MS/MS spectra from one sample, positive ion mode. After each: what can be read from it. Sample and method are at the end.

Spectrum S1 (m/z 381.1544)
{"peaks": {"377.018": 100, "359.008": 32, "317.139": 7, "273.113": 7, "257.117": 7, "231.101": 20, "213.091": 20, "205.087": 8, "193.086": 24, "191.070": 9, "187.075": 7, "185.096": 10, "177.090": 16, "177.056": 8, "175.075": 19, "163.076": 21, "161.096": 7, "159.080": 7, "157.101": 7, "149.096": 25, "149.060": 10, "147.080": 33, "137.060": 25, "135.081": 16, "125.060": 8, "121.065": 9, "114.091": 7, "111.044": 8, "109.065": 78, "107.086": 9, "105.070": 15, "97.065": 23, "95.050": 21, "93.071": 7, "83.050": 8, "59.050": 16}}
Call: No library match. Formula: undetermined. Small ions: 157.101 C12H13+, 149.096 C10H13O+, 147.080 C10H11O+, 135.081 C9H11O+, 125.060 C7H9O2+, 121.065 C8H9O+, 114.091 C6H12NO+, 111.044 C6H7O2+, 109.065 C7H9O+, 107.086 C8H11+, 105.070 C8H9+, 97.065 C6H9O+, 95.050 C6H7O+, 83.050 C5H7O+, 59.050 C3H7O+. Observed at 2.2 min.

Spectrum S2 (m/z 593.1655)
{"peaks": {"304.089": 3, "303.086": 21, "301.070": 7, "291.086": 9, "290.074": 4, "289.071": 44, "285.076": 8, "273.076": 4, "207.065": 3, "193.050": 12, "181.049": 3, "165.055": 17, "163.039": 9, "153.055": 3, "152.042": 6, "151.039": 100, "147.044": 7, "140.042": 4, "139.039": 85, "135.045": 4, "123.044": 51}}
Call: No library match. Formula: undetermined. Small ions: 139.039 C7H7O3+, 123.044 C7H7O2+. Observed at 2.3 min.

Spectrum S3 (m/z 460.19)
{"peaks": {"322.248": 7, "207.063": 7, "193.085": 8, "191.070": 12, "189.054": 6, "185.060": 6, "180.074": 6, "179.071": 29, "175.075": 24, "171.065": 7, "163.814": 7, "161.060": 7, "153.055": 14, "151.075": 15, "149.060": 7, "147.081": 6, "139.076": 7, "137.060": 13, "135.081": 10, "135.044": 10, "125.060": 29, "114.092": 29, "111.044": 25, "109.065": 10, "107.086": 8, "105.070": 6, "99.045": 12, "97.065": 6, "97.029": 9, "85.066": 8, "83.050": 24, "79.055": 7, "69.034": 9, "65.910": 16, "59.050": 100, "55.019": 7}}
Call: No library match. Formula: undetermined. Small ions: 153.055 C8H9O3+, 139.076 C8H11O2+, 135.081 C9H11O+, 125.060 C7H9O2+, 114.092 C6H12NO+, 111.044 C6H7O2+, 109.065 C7H9O+, 107.086 C8H11+, 105.070 C8H9+, 99.045 C5H7O2+, 97.065 C6H9O+, 97.029 C5H5O2+, 83.050 C5H7O+, 69.034 C4H5O+. Observed at 2.3 min.

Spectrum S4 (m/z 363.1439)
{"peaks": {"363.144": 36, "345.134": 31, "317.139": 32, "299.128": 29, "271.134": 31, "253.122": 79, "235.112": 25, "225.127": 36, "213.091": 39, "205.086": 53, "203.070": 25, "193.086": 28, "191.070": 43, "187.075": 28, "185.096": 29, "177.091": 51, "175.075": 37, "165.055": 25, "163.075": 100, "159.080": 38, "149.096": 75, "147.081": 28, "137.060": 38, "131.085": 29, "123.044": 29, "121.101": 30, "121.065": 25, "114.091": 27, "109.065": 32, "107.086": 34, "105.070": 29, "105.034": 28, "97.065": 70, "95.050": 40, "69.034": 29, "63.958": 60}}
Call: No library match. Formula: undetermined. Small ions: 159.080 C11H11O+, 149.096 C10H13O+, 131.085 C10H11+, 123.044 C7H7O2+, 121.065 C8H9O+, 114.091 C6H12NO+, 109.065 C7H9O+, 107.086 C8H11+, 105.070 C8H9+, 97.065 C6H9O+, 95.050 C6H7O+, 69.034 C4H5O+. Observed at 2.2 min.

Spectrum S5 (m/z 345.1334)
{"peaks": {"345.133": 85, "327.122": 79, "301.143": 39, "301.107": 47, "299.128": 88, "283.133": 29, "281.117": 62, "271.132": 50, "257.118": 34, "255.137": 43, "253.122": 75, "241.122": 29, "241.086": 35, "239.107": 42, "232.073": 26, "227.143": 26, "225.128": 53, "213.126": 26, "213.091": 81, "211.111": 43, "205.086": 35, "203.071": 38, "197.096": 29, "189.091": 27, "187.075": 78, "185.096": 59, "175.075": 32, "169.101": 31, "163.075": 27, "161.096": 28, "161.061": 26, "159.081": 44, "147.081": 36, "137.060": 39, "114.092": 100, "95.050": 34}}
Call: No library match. Formula: undetermined. Small ions: 169.101 C13H13+, 161.096 C11H13O+, 114.092 C6H12NO+, 95.050 C6H7O+. Observed at 2.1 min.

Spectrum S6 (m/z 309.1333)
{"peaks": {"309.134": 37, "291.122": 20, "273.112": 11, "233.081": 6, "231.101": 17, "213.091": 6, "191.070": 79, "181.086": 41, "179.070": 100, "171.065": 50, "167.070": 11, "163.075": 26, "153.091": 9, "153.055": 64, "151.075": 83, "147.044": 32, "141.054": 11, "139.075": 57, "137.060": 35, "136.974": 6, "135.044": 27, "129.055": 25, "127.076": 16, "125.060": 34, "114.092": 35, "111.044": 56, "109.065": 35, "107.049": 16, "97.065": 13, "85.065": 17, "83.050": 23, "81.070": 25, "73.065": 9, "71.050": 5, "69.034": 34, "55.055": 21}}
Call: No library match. Formula: undetermined. Small ions: 171.065 C8H11O4+, 153.055 C8H9O3+, 137.060 C8H9O2+, 129.055 C6H9O3+, 127.076 C7H11O2+, 125.060 C7H9O2+, 114.092 C6H12NO+, 111.044 C6H7O2+, 109.065 C7H9O+, 107.049 C7H7O+, 97.065 C6H9O+, 85.065 C5H9O+, 83.050 C5H7O+, 81.070 C6H9+. Observed at 2.3 min.

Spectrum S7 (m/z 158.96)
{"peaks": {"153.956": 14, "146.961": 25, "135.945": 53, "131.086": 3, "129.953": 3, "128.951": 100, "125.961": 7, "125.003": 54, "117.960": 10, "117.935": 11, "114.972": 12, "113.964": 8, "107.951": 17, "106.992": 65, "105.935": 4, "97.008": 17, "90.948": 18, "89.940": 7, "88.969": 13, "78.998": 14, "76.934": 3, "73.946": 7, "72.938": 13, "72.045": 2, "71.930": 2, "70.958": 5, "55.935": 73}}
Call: Likely inorganic or metal-containing ion. Observed at 2.2 min.

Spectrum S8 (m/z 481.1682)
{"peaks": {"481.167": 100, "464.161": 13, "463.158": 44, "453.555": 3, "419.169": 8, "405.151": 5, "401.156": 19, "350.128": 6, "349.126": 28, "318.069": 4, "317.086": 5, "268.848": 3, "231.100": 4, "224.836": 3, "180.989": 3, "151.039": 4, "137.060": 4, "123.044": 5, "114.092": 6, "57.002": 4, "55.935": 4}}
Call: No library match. Formula: undetermined. Small ions: 123.044 C7H7O2+, 114.092 C6H12NO+. Observed at 2.3 min.

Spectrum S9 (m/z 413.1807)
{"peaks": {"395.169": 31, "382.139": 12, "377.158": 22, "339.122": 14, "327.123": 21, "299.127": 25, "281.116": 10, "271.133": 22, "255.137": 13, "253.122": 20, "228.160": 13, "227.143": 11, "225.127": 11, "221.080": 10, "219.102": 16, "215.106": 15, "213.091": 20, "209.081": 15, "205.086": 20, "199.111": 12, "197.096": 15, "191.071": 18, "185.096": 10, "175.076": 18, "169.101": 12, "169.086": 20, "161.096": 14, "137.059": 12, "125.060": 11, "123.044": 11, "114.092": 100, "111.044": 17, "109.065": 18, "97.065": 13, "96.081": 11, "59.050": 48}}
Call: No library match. Formula: undetermined. Small ions: 169.101 C13H13+, 125.060 C7H9O2+, 123.044 C7H7O2+, 114.092 C6H12NO+, 111.044 C6H7O2+, 109.065 C7H9O+, 97.065 C6H9O+, 96.081 C6H10N+. Observed at 2.3 min.

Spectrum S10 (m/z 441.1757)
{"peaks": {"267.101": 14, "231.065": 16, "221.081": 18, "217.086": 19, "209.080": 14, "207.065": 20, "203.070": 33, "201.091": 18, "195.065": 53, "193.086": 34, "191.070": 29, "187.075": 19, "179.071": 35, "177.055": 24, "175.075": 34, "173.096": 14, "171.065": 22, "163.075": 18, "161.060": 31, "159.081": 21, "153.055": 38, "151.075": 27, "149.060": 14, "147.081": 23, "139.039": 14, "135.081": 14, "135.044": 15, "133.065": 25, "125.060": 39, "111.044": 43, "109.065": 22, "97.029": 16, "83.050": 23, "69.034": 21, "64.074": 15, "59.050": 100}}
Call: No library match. Formula: undetermined. Small ions: 153.055 C8H9O3+, 139.039 C7H7O3+, 135.081 C9H11O+, 125.060 C7H9O2+, 111.044 C6H7O2+, 109.065 C7H9O+, 97.029 C5H5O2+, 83.050 C5H7O+, 69.034 C4H5O+. Observed at 2.2 min.

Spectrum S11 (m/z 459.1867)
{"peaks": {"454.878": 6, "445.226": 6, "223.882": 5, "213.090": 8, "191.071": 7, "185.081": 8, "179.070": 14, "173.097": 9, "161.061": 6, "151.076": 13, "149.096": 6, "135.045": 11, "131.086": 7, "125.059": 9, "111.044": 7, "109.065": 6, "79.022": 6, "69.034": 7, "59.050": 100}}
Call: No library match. Formula: undetermined. Small ions: 151.076 C9H11O2+, 149.096 C10H13O+, 131.086 C10H11+, 111.044 C6H7O2+, 109.065 C7H9O+, 69.034 C4H5O+. Observed at 2.1 min.

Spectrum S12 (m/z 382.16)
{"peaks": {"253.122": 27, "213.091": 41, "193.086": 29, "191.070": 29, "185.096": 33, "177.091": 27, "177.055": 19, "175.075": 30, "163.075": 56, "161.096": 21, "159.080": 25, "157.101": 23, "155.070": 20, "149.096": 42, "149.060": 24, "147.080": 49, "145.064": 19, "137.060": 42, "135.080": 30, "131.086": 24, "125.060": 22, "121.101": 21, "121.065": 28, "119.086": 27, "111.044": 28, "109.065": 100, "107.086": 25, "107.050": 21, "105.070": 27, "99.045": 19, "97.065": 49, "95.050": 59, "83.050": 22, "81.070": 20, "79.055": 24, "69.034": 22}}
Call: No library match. Formula: undetermined. Small ions: 161.096 C11H13O+, 157.101 C12H13+, 149.096 C10H13O+, 147.080 C10H11O+, 131.086 C10H11+, 125.060 C7H9O2+, 121.065 C8H9O+, 119.086 C9H11+, 111.044 C6H7O2+, 109.065 C7H9O+, 107.086 C8H11+, 107.050 C7H7O+, 105.070 C8H9+, 99.045 C5H7O2+, 97.065 C6H9O+, 95.050 C6H7O+, 83.050 C5H7O+, 81.070 C6H9+, 79.055 C6H7+, 69.034 C4H5O+. Observed at 2.1 min.

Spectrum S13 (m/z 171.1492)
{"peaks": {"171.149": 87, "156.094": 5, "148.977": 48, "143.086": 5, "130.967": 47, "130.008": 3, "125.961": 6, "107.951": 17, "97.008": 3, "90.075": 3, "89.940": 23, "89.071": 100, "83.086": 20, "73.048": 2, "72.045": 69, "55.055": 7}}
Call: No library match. Formula: undetermined. Small ions: 89.071 C3H9N2O+, 83.086 C6H11+, 72.045 C3H6NO+. Observed at 2.2 min.

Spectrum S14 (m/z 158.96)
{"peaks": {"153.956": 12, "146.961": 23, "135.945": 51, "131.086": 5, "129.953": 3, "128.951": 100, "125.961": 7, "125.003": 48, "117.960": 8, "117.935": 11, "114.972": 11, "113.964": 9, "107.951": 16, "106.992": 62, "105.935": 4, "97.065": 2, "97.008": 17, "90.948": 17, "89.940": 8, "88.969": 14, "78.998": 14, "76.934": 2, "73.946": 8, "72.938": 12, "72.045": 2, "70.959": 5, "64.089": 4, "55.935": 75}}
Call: Likely inorganic or metal-containing ion. Observed at 2.1 min.

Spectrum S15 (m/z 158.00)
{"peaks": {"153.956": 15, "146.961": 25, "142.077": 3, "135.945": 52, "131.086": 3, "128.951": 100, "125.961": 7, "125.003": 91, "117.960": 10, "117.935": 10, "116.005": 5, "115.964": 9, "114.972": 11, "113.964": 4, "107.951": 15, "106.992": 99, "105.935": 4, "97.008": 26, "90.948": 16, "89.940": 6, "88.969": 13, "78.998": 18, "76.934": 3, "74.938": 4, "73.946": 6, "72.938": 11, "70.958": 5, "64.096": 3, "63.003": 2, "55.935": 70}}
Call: Likely inorganic or metal-containing ion. Observed at 2.2 min.

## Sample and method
Organism: Euphorbiaceae
Mass spectrometer: Q-Exactive Plus
Preparation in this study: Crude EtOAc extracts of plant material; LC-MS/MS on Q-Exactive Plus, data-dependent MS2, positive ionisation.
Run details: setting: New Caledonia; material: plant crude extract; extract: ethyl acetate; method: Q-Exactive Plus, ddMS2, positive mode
Dataset: New Caledonian Euphorbiaceae part2
Repository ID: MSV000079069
